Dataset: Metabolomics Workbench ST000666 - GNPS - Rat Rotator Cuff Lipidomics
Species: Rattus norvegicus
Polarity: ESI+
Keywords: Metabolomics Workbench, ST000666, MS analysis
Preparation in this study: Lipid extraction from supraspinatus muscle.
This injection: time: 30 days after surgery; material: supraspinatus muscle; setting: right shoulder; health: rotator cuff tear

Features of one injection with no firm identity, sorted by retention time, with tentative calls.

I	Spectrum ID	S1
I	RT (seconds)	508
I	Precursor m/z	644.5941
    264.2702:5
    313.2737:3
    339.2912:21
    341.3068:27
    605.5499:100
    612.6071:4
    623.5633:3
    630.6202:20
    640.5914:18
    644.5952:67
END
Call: Tentative composition C40H79NNaO3+.

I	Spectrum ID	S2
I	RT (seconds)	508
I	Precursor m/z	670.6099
    252.2702:2 = C17H34N+
    264.2695:19 = C18H34N+
    282.2804:3 = C18H36NO+
    600.6071:1
    612.6061:5
    630.6188:37
    645.5433:3
    648.6257:5
    668.4917:1
    670.6100:100 = C42H81NNaO3+ (precursor)
END
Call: A weak lead: Cer 42:2;O2, C42H81NO3, [M+Na]+.

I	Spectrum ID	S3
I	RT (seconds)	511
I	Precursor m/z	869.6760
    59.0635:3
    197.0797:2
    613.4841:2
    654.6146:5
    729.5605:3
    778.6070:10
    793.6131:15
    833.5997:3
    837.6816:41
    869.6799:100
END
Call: Tentative composition C49H94N2O8P+. Another ion of the same compound would help confirm this.
